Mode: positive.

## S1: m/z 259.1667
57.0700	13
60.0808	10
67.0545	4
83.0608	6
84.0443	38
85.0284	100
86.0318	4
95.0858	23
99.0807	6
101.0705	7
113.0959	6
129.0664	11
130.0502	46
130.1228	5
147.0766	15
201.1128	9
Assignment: [M+H]+ of C12H22N2O4; a weak lead is Gln-C7:0, CCCCCCC(=O)NC(CCC(N)=O)C(=O)O or something close to it. Likely class: Carboxylic acids and derivatives. Estimated probability 0.70. Retention time: 7.0 min.
Possible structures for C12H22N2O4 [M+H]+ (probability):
Gln-C7:0, CCCCCCC(=O)NC(CCC(N)=O)C(=O)O, p=0.06
4-methylhexanoylglutamine, CCC(C)CCC(=O)NC(CCC(N)=O)C(=O)O, p=0.06
none of these, p=0.88

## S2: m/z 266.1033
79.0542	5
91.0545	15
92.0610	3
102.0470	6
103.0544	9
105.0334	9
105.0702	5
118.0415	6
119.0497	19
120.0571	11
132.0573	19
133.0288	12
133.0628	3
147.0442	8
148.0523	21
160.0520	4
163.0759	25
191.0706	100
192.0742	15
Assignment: Mass differences fit C2H5NO2 to 191.0706. Candidate ion formulas, none certain: C13H16NO5+ (score 0.73, explains 89%). Top candidate: [M+H]+ of C13H15NO5. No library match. Retention time: 7.1 min.

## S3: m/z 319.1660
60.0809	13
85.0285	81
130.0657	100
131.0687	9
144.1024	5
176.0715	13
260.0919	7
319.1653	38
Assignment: Tentatively C[N+](C)(C)CC(CC(=O)[O-])OC(=O)Cc1c[nH]c2ccccc12 (C17H22N2O4, [M+H]+). Likely class: Indoles and derivatives. Estimated probability 0.63. Retention time: 7.3 min.
Possible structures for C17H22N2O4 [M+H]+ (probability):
C[N+](C)(C)CC(CC(=O)[O-])OC(=O)Cc1c[nH]c2ccccc12, p=0.63
none of these, p=0.37

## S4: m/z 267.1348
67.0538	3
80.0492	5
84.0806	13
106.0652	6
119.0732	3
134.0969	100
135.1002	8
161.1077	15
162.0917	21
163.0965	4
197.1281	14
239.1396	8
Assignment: C13H19N2O4+; most likely C13H18N2O4 as [M+H]+. No structure assigned. Likely class: Carboxylic acids and derivatives. Estimated probability 0.89. Retention time: 7.3 min.
Possible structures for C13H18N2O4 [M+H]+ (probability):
CC(=O)NC(CCCCn1cccc1C=O)C(=O)O (in silico), p=0.19
none of these, p=0.81

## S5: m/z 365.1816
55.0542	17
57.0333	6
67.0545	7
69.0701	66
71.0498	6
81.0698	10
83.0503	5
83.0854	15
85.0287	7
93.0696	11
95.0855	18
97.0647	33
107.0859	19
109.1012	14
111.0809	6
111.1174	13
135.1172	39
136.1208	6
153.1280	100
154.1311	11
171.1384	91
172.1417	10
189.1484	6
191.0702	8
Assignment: C16H29O9+; most likely C16H28O9 as [M+H]+. No structure assigned. Estimated probability 0.83. Retention time: 7.9 min.

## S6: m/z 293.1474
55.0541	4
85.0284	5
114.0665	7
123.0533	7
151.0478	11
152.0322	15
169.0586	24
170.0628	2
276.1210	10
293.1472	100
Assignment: Mass differences fit NH3 to 276.1210. A weak lead: FA 8:1 amide of glutamine, C13H22N2O4, [M+Na]+. Estimated probability 0.55. Retention time: 8.1 min.

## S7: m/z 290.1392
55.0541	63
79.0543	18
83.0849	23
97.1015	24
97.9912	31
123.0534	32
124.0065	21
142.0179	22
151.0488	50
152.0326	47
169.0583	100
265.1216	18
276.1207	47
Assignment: Low-mass fragments fit 97.1015 C7H13+, 83.0849 C6H11+, 55.0541 C4H7+. Formula: undetermined. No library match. Retention time: 8.1 min.

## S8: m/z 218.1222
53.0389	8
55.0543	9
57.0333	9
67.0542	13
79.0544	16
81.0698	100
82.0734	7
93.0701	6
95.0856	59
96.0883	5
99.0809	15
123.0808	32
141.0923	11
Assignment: Tentative composition C10H20NO2S+. Estimated probability 0.68. Retention time: 8.5 min.

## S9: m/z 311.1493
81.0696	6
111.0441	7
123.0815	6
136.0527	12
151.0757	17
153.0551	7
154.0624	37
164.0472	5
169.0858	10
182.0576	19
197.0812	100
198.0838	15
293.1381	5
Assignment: C16H23O6+; most likely C16H22O6 as [M+H]+. No structure assigned. Estimated probability 0.76. Retention time: 8.6 min.
Possible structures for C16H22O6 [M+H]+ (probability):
COC1=C(OC)C(=O)C(CCC(C)CCC(=O)O)=C(C)C1=O, p=0.23
COc1c(O)c(C)c2c(c1OC)OC(C)(CCC(=O)O)CC2, p=0.14
none of these, p=0.63

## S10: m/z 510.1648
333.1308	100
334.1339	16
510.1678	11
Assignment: Tentative composition C22H30NaO12+. What was isolated is the M+1 isotope of that ion. Estimated probability 0.61. Retention time: 8.6 min.

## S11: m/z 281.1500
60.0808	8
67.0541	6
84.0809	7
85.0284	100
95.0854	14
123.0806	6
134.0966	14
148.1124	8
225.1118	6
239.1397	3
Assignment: Low-mass fragments fit 84.0809 C5H10N+, 60.0808 C3H10N+. Candidate ion formulas, none certain: C14H21N2O4+ (score 0.63, explains 97%). Top candidate: [M+H]+ of C14H20N2O4. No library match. Retention time: 8.6 min.

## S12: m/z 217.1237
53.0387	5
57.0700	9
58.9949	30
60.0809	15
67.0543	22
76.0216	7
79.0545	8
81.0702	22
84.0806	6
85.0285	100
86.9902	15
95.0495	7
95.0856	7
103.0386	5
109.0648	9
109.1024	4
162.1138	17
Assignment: Low-mass fragments fit 84.0806 C5H10N+, 60.0809 C3H10N+, 57.0700 C4H9+. Formula: undetermined. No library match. Retention time: 8.7 min.

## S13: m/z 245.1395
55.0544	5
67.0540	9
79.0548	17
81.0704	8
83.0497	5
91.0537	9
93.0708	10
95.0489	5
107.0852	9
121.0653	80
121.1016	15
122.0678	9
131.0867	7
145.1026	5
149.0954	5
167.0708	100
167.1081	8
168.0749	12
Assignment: C12H21O5+; most likely C12H20O5 as [M+H]+. No structure assigned. Estimated probability 0.71. Retention time: 9.0 min.

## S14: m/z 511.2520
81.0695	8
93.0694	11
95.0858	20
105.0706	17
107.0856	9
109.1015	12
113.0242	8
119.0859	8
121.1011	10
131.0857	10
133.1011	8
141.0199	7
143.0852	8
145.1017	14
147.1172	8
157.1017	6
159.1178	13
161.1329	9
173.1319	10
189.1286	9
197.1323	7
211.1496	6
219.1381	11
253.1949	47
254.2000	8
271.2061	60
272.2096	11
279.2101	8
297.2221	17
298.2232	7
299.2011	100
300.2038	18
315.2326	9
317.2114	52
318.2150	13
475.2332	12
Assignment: Mass differences fit 2 H2O to 475.2332. C26H39O10+; most likely C26H38O10 as [M+H]+. No structure assigned. Estimated probability 0.89. Retention time: 9.1 min.

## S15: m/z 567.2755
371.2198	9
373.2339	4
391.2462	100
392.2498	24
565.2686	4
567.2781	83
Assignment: Mass differences fit C6H8O6 to 391.2462. C27H44NaO11+; most likely C27H44O11 as [M+Na]+. No structure assigned. Estimated probability 0.90. Retention time: 9.1 min.

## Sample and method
Species: Homo sapiens
Mass spectrometer: impact II
Preparation in this study: Standard mixture and urine analysed by reversed-phase LC, positive electrospray ionization, Bruker impact II QTOF, data-dependent acquisition; high and low sample amounts, triplicate injections.
Method: reversed-phase, positive mode
Material: urine
Dose: High concentration
Project: MetaboLights MTBLS1572 - GNPS Comparison of Full-Scan, Data-Dependent, and Data-Independent Acquisition Modes in Liquid Chromatography-Mass Spectrometry Based Untargeted Metabolomics.
Repository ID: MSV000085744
